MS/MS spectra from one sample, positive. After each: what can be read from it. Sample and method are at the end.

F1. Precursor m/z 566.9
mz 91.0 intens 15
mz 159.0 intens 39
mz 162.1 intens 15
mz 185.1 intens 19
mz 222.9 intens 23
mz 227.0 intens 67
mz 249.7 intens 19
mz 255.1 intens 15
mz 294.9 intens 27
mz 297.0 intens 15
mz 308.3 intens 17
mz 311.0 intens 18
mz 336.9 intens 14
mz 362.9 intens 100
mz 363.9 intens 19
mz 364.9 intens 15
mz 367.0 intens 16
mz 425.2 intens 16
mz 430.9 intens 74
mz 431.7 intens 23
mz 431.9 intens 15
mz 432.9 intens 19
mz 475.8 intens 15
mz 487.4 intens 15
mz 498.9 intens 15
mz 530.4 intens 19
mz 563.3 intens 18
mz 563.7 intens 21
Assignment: Reads as inorganic or metal-containing ion. Observed at 9.7 min.

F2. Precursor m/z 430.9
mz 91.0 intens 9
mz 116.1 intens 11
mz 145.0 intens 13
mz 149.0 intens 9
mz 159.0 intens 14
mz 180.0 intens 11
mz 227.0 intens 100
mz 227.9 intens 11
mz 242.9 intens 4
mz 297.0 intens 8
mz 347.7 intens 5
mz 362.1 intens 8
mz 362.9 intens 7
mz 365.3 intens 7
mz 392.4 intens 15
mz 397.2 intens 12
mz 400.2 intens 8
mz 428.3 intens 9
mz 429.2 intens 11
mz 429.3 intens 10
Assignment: Reads as inorganic or metal-containing ion. This scan alone may not settle the call. Observed at 10.1 min.

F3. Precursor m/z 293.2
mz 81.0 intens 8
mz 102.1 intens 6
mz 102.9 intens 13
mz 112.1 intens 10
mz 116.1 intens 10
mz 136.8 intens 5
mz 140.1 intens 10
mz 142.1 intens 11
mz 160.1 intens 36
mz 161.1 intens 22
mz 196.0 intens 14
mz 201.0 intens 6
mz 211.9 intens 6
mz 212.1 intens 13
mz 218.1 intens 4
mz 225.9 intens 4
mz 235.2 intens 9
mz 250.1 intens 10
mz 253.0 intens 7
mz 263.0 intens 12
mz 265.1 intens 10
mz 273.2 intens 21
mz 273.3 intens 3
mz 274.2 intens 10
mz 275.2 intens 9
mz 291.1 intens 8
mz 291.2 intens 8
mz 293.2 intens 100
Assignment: Tentatively Edetol, CC(O)CN(CCN(CC(C)O)CC(C)O)CC(C)O (C14H32N2O4, [M+H]+). Observed at 2.3 min.

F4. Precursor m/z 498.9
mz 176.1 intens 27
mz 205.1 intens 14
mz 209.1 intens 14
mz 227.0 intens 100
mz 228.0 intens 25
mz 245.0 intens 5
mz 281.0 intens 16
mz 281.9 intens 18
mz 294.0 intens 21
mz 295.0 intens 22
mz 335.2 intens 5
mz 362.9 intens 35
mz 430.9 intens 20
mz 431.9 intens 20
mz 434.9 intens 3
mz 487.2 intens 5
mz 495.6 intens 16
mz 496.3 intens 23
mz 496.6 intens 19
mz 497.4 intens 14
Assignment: Reads as inorganic or metal-containing ion. Observed at 10.1 min.

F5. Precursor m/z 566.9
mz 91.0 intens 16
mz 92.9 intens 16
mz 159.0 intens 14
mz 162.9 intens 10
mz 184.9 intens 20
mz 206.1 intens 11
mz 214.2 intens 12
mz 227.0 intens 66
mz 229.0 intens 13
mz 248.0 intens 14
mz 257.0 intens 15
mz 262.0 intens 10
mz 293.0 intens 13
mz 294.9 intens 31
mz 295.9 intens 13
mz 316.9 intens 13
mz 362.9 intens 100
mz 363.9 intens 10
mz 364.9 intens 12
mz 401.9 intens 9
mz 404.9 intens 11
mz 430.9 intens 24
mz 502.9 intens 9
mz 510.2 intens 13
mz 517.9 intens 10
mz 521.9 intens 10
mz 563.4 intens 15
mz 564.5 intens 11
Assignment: Reads as inorganic or metal-containing ion. Observed at 10.1 min.

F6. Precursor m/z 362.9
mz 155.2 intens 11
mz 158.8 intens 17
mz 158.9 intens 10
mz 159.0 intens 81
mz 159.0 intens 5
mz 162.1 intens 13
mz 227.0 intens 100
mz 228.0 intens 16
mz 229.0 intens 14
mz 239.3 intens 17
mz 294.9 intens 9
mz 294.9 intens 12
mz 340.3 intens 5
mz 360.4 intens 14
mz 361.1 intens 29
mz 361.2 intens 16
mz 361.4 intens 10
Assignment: Reads as inorganic or metal-containing ion. Observed at 9.9 min.

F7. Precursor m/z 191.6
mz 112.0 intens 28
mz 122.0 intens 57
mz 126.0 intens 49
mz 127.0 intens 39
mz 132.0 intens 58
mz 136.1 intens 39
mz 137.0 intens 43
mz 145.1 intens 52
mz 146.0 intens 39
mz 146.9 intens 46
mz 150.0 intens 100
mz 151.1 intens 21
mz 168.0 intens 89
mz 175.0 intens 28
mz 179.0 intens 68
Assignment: Reads as inorganic or metal-containing ion. Observed at 2.3 min.

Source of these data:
Source: Homo sapiens
Acquired on: maXis
Material: skin swab
Clinical group: healthy
Method: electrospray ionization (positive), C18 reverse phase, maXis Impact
Extract: ethanol-water (1:1)
Title: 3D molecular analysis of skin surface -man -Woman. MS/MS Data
